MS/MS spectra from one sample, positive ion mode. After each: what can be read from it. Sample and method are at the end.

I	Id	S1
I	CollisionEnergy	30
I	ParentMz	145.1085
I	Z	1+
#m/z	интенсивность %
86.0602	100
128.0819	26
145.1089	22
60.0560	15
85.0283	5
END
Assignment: Likely 4-guanidinobutanamide, NC(=O)CCCN=C(N)N (C5H12N4O, [M+H]+). Estimated probability 0.82. RT = 6.6 min.
Peak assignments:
  m/z 145.1089 C5H13N4O+ precursor
  m/z 128.0819 C5H10N3O+
  m/z 86.0602 C4H8NO+ (piece *CCCC(N)=O)
Chance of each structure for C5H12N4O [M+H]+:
  4-guanidinobutanamide, NC(=O)CCCN=C(N)N 0.82
  other 0.18

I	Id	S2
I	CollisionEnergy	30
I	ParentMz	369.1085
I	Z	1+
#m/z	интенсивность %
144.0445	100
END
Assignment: Ion formula probably C19H17N2O6+. Estimated probability 0.60. RT = 6.6 min.
Peak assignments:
  m/z 144.0445 C9H6NO+

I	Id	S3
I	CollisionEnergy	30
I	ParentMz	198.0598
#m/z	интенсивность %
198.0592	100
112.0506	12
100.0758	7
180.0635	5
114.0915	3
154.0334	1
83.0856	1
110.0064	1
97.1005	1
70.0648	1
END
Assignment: Ion formula probably C6H13FNO3S+. The spectrum may be mixed. RT = 6.6 min

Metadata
Sample origin: Arabidopsis thaliana
Mass spectrometer: Thermo Q Exactive HF hybrid Orbitrap
Material: plant tissue
Method: HILIC amide, positive mode
Project: Arabidopsis Nit1 knockout metabolomics
Accession: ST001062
